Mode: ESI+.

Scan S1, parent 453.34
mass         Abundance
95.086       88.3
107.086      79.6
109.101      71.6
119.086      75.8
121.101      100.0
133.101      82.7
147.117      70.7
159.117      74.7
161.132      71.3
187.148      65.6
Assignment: Fragments with one fitting formula: 161.132 C12H17+, 159.117 C12H15+, 119.086 C9H11+, 109.101 C8H13+, 107.086 C8H11+, 95.086 C7H11+. Formula: undetermined. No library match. It comes off at 5.2 min.

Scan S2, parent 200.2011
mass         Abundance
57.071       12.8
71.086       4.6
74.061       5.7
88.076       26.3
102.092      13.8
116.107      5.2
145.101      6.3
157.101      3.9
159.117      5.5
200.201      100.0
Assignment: Fragments with one fitting formula: 116.107 C6H14NO+, 102.092 C5H12NO+, 88.076 C4H10NO+, 74.061 C3H8NO+, 71.086 C5H11+, 57.071 C4H9+. Formula: undetermined. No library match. It comes off at 5.4 min.

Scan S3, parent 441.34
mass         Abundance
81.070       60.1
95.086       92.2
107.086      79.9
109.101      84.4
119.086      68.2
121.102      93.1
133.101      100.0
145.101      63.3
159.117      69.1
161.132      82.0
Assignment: Fragments with one fitting formula: 161.132 C12H17+, 159.117 C12H15+, 119.086 C9H11+, 109.101 C8H13+, 107.086 C8H11+, 95.086 C7H11+, 81.070 C6H9+. Formula: undetermined. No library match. It comes off at 5.3 min.

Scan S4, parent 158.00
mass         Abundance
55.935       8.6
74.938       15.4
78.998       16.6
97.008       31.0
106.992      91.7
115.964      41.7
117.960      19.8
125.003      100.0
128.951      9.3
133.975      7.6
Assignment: Likely inorganic or metal-containing ion. This scan alone may not settle the call. (p = 0.78). It comes off at 5.4 min.

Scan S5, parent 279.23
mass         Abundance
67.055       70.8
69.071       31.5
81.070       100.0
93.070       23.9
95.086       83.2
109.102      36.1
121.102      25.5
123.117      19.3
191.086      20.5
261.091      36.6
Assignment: Fragments with one fitting formula: 69.071 C5H9+, 67.055 C5H7+. Formula: undetermined. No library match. It comes off at 5.5 min.

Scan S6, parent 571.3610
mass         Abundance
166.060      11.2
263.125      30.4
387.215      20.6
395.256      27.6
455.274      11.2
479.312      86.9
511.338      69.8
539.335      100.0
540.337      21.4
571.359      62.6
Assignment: Formula: undetermined. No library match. It comes off at 5.2 min.

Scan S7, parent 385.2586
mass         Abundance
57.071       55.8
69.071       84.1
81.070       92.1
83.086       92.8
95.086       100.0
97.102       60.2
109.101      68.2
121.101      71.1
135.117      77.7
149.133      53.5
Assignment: Fragments with one fitting formula: 149.133 C11H17+, 109.101 C8H13+, 97.102 C7H13+, 95.086 C7H11+, 83.086 C6H11+, 81.070 C6H9+, 69.071 C5H9+, 57.071 C4H9+. Formula: undetermined. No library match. It comes off at 5.4 min.

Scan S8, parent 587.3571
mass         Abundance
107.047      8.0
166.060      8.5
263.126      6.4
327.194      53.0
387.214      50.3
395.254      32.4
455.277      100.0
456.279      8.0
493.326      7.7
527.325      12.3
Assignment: Formula: undetermined. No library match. It comes off at 5.3 min.

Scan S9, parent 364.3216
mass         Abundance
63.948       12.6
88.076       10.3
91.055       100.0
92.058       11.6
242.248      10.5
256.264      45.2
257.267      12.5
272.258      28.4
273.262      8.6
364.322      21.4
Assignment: Fragments with one fitting formula: 91.055 C7H7+, 88.076 C4H10NO+. Often a marker: 91.055 (benzyl or tropylium); isomers are possible. Formula: undetermined. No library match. It comes off at 5.1 min.

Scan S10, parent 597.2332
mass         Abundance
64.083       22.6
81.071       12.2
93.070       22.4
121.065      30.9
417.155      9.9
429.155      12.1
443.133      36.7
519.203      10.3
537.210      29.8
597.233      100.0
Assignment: Fragments with one fitting formula: 121.065 C8H9O+, 93.070 C7H9+, 81.071 C6H9+. Formula: undetermined. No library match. It comes off at 5.4 min.

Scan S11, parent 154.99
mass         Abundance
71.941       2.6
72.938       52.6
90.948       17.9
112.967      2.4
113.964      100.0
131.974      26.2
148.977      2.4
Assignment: Likely inorganic or metal-containing ion. (p = 0.80). It comes off at 5.3 min.

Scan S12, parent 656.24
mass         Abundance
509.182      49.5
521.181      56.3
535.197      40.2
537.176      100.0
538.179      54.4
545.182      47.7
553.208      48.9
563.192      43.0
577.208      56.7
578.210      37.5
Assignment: Formula: undetermined. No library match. It comes off at 5.4 min.

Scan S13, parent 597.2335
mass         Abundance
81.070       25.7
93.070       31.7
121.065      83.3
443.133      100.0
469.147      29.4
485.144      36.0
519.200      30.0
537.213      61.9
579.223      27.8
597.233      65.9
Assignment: Fragments with one fitting formula: 121.065 C8H9O+, 93.070 C7H9+, 81.070 C6H9+. Formula: undetermined. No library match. It comes off at 5.1 min.

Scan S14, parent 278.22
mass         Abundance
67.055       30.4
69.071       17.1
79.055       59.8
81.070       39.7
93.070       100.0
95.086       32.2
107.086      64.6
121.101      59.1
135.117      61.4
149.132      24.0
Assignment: A weak lead: FA 18:3;O, C18H30O3, [M+H-H2O]+. The selected precursor is its M+1 isotope peak. (p = 0.62). It comes off at 5.4 min.

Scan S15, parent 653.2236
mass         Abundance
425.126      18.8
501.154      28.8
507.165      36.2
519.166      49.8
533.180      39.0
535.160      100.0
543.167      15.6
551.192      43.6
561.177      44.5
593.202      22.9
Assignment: Formula: undetermined. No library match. It comes off at 5.5 min.

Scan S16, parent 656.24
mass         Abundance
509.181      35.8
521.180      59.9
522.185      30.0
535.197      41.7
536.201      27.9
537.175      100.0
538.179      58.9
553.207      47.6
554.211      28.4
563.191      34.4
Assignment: Formula: undetermined. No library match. It comes off at 5.3 min.

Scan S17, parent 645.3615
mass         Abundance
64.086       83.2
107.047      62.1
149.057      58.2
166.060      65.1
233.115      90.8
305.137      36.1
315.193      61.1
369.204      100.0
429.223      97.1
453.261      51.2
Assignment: Formula: undetermined. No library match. It comes off at 5.1 min.

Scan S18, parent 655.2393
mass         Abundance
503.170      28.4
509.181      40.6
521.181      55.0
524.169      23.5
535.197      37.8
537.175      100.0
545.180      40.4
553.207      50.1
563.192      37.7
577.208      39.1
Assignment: Formula: undetermined. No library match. It comes off at 5.4 min.

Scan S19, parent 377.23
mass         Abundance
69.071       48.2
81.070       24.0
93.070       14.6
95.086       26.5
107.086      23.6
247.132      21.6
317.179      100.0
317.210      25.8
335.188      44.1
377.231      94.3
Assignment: Fragments with one fitting formula: 107.086 C8H11+, 95.086 C7H11+, 93.070 C7H9+, 81.070 C6H9+, 69.071 C5H9+. Formula: undetermined. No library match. It comes off at 5.1 min.

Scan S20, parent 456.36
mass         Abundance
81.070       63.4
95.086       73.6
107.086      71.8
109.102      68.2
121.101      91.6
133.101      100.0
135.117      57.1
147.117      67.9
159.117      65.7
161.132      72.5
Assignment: Fragments with one fitting formula: 161.132 C12H17+, 159.117 C12H15+, 109.102 C8H13+, 107.086 C8H11+, 95.086 C7H11+, 81.070 C6H9+. Formula: undetermined. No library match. It comes off at 5.4 min.

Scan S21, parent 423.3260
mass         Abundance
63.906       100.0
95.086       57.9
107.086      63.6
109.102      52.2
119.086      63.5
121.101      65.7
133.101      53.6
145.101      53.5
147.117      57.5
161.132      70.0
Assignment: Fragments with one fitting formula: 161.132 C12H17+, 119.086 C9H11+, 109.102 C8H13+, 107.086 C8H11+, 95.086 C7H11+. Formula: undetermined. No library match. It comes off at 5.2 min.

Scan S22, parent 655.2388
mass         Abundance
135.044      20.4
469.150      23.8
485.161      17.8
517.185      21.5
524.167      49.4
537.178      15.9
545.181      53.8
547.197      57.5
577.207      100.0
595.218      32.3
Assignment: Formula: undetermined. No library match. It comes off at 5.4 min.

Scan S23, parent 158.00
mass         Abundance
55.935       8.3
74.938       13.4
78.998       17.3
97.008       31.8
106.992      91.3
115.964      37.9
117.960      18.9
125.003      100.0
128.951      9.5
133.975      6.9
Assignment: Likely inorganic or metal-containing ion. This scan alone may not settle the call. (p = 0.78). It comes off at 5.2 min.

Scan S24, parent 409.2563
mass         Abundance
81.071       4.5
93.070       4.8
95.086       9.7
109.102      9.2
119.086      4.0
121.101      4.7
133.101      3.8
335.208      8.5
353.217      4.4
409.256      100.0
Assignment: Fragments with one fitting formula: 119.086 C9H11+, 109.102 C8H13+, 95.086 C7H11+, 93.070 C7H9+, 81.071 C6H9+. Formula: undetermined. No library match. It comes off at 5.2 min.

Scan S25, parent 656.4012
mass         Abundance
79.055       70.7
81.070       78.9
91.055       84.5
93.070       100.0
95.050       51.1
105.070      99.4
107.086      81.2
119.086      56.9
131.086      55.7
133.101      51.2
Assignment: Fragments with one fitting formula: 131.086 C10H11+, 119.086 C9H11+, 107.086 C8H11+, 105.070 C8H9+, 95.050 C6H7O+, 93.070 C7H9+, 91.055 C7H7+, 81.070 C6H9+, 79.055 C6H7+. Often a marker: 91.055 (benzyl or tropylium); isomers are possible. Formula: undetermined. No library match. It comes off at 5.1 min.

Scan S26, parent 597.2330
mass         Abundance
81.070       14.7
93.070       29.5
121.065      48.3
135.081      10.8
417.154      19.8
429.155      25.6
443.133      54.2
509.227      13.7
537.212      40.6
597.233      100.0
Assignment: Fragments with one fitting formula: 93.070 C7H9+, 81.070 C6H9+. Formula: undetermined. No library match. It comes off at 5.3 min.

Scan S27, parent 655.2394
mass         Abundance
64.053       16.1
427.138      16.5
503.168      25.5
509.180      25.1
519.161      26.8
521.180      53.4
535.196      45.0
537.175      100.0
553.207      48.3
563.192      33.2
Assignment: Formula: undetermined. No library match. It comes off at 5.3 min.

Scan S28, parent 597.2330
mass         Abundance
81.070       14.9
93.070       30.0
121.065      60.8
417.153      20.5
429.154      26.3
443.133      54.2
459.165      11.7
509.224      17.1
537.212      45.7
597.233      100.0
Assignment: Fragments with one fitting formula: 121.065 C8H9O+, 93.070 C7H9+, 81.070 C6H9+. Formula: undetermined. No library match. It comes off at 5.2 min.

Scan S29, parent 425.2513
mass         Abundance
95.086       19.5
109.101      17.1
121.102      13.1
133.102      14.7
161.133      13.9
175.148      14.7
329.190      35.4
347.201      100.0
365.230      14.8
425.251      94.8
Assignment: Fragments with one fitting formula: 161.133 C12H17+, 109.101 C8H13+, 95.086 C7H11+. Formula: undetermined. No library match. It comes off at 5.5 min.

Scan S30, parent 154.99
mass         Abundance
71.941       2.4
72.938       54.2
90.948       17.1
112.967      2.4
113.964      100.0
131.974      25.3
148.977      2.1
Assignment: Likely inorganic or metal-containing ion. (p = 0.80). It comes off at 5.2 min.

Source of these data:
Sample origin: Euphorbiaceae
Instrument: Q-Exactive Plus
Preparation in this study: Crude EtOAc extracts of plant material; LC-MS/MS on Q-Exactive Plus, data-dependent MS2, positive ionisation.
Extract: ethyl acetate
Material: plant crude extract
Setting: New Caledonia
Method: Q-Exactive Plus, ddMS2, positive mode
Data set: New Caledonian Euphorbiaceae part2
